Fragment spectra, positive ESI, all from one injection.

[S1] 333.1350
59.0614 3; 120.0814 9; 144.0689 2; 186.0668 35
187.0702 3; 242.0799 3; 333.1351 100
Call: Fragments with one fitting formula: 120.0814 C8H10N+. Tentative formulas, best first: C19H17N4O2+ (62% of fragment height). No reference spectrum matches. It comes off at 8.7 min.

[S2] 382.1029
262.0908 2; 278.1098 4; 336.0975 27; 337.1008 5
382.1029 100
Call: Neutral losses: CH2O2 to 336.0975. Tentative formulas, best first: C20H17FN3O2S+ (72% of fragment height). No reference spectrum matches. It comes off at 7.8 min.

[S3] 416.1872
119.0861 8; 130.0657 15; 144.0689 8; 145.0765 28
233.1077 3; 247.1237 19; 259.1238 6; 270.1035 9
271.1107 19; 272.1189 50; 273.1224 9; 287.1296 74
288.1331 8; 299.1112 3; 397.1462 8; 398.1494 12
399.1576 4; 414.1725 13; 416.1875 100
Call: Fragments with one fitting formula: 145.0765 C9H9N2+, 130.0657 C9H8N+, 119.0861 C9H11+. Formula: undetermined. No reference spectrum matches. It comes off at 12.1 min.

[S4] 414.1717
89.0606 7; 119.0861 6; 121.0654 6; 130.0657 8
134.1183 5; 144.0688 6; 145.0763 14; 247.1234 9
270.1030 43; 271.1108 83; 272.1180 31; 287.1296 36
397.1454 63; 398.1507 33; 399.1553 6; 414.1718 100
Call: Neutral losses: NH3 to 397.1454. Fragments with one fitting formula: 145.0763 C9H9N2+, 134.1183 C6H16NO2+, 130.0657 C9H8N+, 121.0654 C8H9O+, 119.0861 C9H11+. Formula: undetermined. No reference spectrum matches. It comes off at 12.1 min.

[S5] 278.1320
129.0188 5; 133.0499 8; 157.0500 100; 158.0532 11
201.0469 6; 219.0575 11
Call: Likely Triethyl citrate, CCOC(=O)CC(O)(CC(=O)OCC)C(=O)OCC (C12H20O7, [M+H]+). Class: Carboxylic acids and derivatives. The selected precursor is its M+1 isotope peak. It comes off at 10.1 min.

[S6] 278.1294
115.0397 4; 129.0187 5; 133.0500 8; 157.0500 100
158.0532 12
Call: Formula: undetermined. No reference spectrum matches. It comes off at 8.2 min.

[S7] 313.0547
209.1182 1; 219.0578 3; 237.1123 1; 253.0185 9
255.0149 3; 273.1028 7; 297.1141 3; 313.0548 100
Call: Tentative composition C18H15ClOP+. It comes off at 9.5 min.

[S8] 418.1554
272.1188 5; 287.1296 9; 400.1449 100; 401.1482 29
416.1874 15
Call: Neutral losses: H2O to 400.1449. Formula: undetermined. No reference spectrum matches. It comes off at 9.8 min.

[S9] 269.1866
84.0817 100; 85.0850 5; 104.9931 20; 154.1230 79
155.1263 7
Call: Tentative composition C14H25N2O3+. Class: Carboxylic acids and derivatives. It comes off at 8.3 min.
Peak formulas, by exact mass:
  84.0817 = C5H10N+
  154.1230 = C9H16NO+

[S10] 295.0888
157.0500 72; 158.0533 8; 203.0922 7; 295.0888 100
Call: The ion is C18H16O2P+. A better scan would help confirm this. It comes off at 8.6 min.

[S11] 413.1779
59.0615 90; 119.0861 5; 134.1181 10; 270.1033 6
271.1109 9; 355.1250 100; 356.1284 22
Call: Fragments with one fitting formula: 134.1181 C6H16NO2+, 119.0861 C9H11+. Formula: undetermined. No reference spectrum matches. It comes off at 10.1 min.

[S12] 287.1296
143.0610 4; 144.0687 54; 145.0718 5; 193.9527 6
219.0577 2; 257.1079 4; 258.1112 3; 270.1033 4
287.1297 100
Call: Tentative composition C18H15N4+. It comes off at 8.4 min.
Peak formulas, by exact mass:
  143.0610 = C9H7N2+
  144.0687 = C9H8N2+•
  270.1033 = C18H12N3+
  287.1297 = precursor

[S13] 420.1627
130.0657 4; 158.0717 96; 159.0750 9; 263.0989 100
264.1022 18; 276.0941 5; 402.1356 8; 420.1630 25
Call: Fragments with one fitting formula: 158.0717 C9H8N3+. Tentative formulas, best first: C20H27ClN5OS+ (77% of fragment height). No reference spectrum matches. It comes off at 9.1 min.

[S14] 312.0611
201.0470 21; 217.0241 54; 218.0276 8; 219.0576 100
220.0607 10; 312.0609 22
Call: Tentative composition C17H15NOPS+. Some main peaks are unassigned, so the spectrum may be mixed. It comes off at 8.8 min.

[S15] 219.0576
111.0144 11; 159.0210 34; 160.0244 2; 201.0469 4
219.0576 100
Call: Tentative composition C12H12O2P+. It comes off at 9.0 min.

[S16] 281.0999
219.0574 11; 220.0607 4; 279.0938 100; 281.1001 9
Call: Tentative composition C12H18NaO6+. Another ion of the same compound would help confirm this. Some main peaks are unassigned, so the spectrum may be mixed. It comes off at 9.3 min.

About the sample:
Sample origin: Homo sapiens
Acquired on: Q Exactive
This injection: material: cultured cells
Data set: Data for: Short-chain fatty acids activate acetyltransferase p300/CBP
